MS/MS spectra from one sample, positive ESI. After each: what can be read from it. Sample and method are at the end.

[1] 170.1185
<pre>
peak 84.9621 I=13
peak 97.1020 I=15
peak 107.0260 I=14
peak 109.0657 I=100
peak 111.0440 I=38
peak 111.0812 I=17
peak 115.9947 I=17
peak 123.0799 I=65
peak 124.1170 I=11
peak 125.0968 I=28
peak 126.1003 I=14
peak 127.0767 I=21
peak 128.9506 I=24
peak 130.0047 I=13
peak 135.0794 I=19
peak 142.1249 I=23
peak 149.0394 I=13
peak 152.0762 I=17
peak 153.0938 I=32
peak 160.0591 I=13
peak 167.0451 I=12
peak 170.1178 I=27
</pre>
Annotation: Best ion formula, uncertain: C9H16NO2+. Retention 3.9 min.

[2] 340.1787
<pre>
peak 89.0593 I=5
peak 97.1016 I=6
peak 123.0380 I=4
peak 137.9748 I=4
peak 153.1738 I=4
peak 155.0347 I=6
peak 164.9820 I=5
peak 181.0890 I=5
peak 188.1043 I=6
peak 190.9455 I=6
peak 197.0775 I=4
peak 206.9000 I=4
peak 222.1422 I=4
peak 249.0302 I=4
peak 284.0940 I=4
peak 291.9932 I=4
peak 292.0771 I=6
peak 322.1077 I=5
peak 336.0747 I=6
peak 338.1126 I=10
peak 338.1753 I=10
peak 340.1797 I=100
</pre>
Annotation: By mass alone: 97.1016 C7H13+, 89.0593 C4H9O2+. No formula scored well. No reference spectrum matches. Retention 4.5 min.

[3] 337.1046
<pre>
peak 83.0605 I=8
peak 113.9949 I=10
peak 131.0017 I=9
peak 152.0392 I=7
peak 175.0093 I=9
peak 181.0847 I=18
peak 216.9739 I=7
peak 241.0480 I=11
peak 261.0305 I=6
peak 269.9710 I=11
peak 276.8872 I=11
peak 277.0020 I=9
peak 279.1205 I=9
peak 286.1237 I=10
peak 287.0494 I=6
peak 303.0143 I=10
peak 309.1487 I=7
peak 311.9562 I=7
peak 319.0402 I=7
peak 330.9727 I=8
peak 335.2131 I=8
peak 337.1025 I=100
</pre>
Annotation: By mass alone: 83.0605 C4H7N2+. No formula scored well. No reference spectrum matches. Retention 3.4 min.

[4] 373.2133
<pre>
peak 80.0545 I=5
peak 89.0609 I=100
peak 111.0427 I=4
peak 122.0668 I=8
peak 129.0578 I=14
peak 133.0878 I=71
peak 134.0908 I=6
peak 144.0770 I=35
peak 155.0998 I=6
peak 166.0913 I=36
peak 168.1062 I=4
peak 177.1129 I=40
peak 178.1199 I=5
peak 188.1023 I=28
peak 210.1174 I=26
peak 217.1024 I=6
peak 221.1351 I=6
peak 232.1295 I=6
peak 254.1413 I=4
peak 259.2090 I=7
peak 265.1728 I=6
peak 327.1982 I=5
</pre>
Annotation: Probably not a sample metabolite as such: magnesium adduct ion, MgC11H33N4O8+. Retention 4.7 min.

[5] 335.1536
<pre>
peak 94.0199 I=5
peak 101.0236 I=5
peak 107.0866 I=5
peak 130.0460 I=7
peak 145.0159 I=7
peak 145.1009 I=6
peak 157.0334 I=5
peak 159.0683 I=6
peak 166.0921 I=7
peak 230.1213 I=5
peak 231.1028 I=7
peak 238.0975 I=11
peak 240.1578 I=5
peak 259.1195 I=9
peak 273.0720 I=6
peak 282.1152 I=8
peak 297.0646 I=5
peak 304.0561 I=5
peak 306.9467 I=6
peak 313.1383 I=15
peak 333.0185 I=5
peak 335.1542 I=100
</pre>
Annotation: By mass alone: 107.0866 C8H11+, 101.0236 C4H5O3+. No formula scored well. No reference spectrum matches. Retention 4.4 min.

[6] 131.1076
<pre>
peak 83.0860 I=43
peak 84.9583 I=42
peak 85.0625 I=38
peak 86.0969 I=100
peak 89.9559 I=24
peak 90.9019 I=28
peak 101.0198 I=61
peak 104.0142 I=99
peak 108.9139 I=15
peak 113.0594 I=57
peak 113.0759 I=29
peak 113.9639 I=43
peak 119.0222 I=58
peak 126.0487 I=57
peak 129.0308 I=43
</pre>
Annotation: By mass alone: 86.0969 C5H12N+, 83.0860 C6H11+. No formula scored well. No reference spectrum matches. Retention 3.5 min.

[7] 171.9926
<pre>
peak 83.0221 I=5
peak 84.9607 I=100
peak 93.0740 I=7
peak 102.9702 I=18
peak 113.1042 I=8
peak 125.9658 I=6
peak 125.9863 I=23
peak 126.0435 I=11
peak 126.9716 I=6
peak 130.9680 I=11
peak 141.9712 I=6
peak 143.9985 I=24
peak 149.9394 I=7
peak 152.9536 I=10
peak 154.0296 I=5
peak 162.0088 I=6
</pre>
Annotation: Likely inorganic or metal-containing ion. Retention 2.3 min.

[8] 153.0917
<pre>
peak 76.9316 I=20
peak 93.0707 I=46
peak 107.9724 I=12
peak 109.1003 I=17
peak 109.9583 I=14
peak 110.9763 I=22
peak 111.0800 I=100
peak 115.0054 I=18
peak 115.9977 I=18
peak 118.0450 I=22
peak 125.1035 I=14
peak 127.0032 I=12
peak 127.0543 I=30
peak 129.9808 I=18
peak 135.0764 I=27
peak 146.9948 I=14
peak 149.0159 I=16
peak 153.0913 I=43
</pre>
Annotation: Best ion formula, uncertain: C9H13O2+. Another ion of the same compound would help confirm this. Much of the strong signal is not assigned to this ion. Retention 3.9 min.

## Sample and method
Source: Mus musculus
Mass spectrometer: maXis 4G
Preparation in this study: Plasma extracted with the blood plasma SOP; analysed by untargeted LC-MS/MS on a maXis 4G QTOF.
Group: specific-pathogen-free mouse
Project: Nobel twin study blood plasma
Repository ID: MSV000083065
